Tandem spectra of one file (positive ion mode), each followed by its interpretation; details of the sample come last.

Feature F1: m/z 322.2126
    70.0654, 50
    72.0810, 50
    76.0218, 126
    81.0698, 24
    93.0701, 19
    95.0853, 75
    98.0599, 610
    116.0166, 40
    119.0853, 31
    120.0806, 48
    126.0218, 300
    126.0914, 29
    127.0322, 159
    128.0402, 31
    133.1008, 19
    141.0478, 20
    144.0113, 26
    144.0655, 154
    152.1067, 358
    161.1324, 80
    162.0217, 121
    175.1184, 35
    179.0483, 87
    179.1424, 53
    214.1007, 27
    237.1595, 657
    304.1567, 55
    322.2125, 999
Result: Ion formula probably C17H28N3O3+. This scan alone may not settle the call. Estimated probability 0.76. RT 152 s.

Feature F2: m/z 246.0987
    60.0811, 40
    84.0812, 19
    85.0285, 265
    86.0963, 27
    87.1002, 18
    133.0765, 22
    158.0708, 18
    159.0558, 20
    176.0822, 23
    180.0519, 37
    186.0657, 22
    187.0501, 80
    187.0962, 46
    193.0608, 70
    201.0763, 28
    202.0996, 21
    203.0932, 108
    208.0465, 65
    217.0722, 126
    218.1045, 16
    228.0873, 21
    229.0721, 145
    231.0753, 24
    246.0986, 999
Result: Ion formula probably C11H12N5O2+. The call may need more than this one scan. Estimated probability 0.69. RT 152 s.
Chance of each structure for C11H11N5O2 [M+H]+: N=C1NC(=O)C(=C2CCNC(=O)c3[nH]ccc32)N1: 0.26 | NC1=NC(=C2CNC(=O)c3[nH]ccc3C2)C(=O)N1: 0.03 | none of these: 0.71

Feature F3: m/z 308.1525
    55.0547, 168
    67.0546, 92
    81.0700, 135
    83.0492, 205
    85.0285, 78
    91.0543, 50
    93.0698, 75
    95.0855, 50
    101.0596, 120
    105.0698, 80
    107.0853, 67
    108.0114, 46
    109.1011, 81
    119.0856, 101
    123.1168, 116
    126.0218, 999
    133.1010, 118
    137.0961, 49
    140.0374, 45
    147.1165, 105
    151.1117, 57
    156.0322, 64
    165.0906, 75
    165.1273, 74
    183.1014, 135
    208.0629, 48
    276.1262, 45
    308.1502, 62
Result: Ion C13H26NO5S+, likely [M+H]+ of C13H25NO5S; structure open. This scan alone may not settle the call. Estimated probability 0.87. RT 152 s.

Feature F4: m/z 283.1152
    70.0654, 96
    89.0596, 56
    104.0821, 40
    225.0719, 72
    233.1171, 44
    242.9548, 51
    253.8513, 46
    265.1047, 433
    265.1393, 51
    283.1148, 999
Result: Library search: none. Formula candidates: C10H15N6O4+, score 0.67. The first would be C10H14N6O4 as [M+H]+. Neutral losses: H2O to 265.1047. By mass alone: 104.0821 C3H10N3O+, 89.0596 C4H9O2+, 70.0654 C4H8N+. RT 153 s.

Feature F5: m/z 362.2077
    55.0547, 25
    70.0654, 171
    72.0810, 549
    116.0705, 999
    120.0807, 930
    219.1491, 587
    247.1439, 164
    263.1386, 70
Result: Ion C19H28N3O4+, likely [M+H]+ of C19H27N3O4; structure open. Likely class: Carboxylic acids and derivatives. Estimated probability 0.88. RT 154 s.
Chance of each structure for C19H27N3O4 [M+H]+: Val-Phe-Pro, CC(C)C(N)C(=O)NC(Cc1ccccc1)C(=O)N1CCCC1C(=O)O: 0.43 | none of these: 0.57

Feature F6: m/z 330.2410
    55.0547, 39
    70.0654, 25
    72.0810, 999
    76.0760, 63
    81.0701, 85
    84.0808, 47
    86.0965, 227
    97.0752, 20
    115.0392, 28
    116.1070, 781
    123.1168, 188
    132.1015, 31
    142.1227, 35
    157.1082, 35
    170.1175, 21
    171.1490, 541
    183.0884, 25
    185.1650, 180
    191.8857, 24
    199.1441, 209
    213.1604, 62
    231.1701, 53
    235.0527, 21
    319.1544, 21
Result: Ion formula probably C19H33NNaO2+. This ion alone may not settle the call. Estimated probability 0.64. RT 155 s.

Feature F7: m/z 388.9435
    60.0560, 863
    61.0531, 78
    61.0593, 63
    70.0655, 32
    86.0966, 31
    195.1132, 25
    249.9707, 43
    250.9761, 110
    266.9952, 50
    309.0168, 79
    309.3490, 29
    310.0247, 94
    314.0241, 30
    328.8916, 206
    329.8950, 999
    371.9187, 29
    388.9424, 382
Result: Composition C11H12Br2N5O+; not identified further. The selected precursor is its M+1 isotope peak. RT 159 s.

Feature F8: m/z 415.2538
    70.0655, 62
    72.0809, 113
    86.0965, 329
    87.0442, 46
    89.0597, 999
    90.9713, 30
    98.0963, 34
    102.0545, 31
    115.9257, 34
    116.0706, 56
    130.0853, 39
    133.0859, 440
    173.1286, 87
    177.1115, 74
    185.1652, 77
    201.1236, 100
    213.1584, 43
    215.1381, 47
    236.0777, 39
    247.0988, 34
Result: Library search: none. No formula scored well. By mass alone: 89.0597 C4H9O2+, 86.0965 C5H12N+, 72.0809 C4H10N+. RT 159 s.

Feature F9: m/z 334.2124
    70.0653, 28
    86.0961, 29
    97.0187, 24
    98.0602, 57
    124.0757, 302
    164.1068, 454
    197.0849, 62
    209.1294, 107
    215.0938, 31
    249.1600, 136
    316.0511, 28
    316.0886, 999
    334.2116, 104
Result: Composition C18H28N3O3+; not identified further. This scan alone may not settle the call. RT 160 s.

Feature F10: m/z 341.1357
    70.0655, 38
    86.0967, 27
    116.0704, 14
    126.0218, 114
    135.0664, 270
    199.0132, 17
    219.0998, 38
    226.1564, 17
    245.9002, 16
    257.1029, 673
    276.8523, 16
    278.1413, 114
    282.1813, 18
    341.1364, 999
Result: Ion C16H17N6O3+, likely [M+H]+ of C16H16N6O3; structure open. Estimated probability 0.72. RT 163 s.
Chance of each structure for C16H16N6O3 [M+H]+: clathridimine, CN1C(=N)NC(=Nc2nc(Cc3ccc4c(c3)OCO4)cn2C)C1=O: 0.25 | Cc1noc(CNc2ncc(Cc3ccc4c(c3)OCO4)c(N)n2)n1 (in silico): 0.05 | none of these: 0.70

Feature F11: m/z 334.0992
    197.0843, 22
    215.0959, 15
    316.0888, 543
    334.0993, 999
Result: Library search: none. Formula candidates: C16H14F2N3O3+, score 0.14. Neutral losses: H2O to 316.0888. RT 163 s.

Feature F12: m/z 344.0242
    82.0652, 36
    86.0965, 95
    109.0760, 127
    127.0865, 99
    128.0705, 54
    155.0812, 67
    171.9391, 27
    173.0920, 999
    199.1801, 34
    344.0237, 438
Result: [M+H]+ of C12H14BrN3O4; best candidate, uncertain: manzacidin A, CC1(COC(=O)c2cc(Br)c[nH]2)CC(C(=O)O)N=CN1. This scan alone may not settle the call. Estimated probability 0.58. RT 167 s.
Chance of each structure for C12H14BrN3O4 [M+H]+: manzacidin A, CC1(COC(=O)c2cc(Br)c[nH]2)CC(C(=O)O)N=CN1: 0.58 | CC1(COC(=O)c2ccc(Br)[nH]2)CC(C(=O)O)N=CN1: 0.03 | none of these: 0.39

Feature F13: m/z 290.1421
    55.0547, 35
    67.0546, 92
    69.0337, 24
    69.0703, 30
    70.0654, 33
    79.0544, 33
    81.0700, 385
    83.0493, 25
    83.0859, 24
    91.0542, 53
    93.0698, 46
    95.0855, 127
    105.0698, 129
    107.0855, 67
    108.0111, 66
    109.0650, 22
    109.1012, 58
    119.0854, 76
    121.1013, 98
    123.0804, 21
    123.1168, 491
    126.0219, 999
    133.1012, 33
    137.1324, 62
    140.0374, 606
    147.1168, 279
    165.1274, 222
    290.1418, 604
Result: Ion C13H24NO4S+, likely [M+H]+ of C13H23NO4S; structure open. Estimated probability 0.85. RT 168 s.
Chance of each structure for C13H23NO4S [M+H]+: CC(C)=CCCC(C)=CCC(=O)NCCS(=O)(=O)O (in silico): 0.17 | none of these: 0.83

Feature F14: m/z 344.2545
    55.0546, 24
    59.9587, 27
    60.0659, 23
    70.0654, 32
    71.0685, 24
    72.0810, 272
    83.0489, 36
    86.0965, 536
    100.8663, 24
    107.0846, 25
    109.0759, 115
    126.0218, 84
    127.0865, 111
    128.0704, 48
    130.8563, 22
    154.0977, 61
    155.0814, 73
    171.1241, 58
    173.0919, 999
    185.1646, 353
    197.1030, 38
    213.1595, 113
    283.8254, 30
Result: Ion C17H34N3O4+, likely [M+H]+ of C17H33N3O4; structure open. This scan alone may not settle the call. Estimated probability 0.84. RT 172 s.

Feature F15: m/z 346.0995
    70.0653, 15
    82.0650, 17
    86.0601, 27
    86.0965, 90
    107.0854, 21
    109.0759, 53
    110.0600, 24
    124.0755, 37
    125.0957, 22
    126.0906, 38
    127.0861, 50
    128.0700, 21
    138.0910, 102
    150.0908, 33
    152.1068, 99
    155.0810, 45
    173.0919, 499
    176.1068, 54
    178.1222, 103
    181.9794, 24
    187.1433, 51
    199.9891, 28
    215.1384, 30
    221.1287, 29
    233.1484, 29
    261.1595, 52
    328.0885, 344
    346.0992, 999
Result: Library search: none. Formula candidates: C11H16N5O8+, score 0.69. The first would be C11H15N5O8 as [M+H]+. Neutral losses: H2O to 328.0885. By mass alone: 173.0919 C7H13N2O3+, 152.1068 C9H14NO+, 138.0910 C8H12NO+. RT 172 s.

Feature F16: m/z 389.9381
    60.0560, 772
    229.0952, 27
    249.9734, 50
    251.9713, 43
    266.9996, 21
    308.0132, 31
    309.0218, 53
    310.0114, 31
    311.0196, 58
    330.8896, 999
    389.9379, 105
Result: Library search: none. Formula candidates: C11H9BrN3O6S+, score 0.09. RT 177 s.

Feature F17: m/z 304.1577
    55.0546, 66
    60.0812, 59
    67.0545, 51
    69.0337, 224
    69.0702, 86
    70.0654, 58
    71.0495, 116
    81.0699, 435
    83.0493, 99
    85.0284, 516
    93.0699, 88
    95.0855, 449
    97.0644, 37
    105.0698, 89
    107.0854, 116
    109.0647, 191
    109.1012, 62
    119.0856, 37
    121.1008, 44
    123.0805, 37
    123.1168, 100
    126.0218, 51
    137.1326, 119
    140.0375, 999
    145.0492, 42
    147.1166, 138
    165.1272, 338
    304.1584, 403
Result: Ion formula probably C14H26NO4S+. Estimated probability 0.79. RT 181 s.

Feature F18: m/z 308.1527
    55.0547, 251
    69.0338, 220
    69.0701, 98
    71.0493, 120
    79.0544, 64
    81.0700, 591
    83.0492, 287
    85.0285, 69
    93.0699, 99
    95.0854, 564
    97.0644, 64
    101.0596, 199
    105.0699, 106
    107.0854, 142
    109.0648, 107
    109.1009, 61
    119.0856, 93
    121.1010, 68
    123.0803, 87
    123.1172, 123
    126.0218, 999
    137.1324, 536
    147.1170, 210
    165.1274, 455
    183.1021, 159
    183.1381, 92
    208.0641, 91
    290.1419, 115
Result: Tentatively the lipid FA 11:1;O amide of taurine (C13H25NO5S, [M+H]+). Estimated probability 0.53. RT 182 s.

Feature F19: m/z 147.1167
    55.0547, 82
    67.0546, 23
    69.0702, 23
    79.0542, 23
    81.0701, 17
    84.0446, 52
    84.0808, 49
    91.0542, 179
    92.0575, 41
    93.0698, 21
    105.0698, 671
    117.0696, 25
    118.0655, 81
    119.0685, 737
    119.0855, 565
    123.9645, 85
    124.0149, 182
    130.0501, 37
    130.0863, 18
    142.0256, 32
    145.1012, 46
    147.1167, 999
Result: Composition C11H15+; not identified further. Estimated probability 1.00. RT 184 s.

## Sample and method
Source given for the study: environmental samples
MS platform: Q Exactive
Preparation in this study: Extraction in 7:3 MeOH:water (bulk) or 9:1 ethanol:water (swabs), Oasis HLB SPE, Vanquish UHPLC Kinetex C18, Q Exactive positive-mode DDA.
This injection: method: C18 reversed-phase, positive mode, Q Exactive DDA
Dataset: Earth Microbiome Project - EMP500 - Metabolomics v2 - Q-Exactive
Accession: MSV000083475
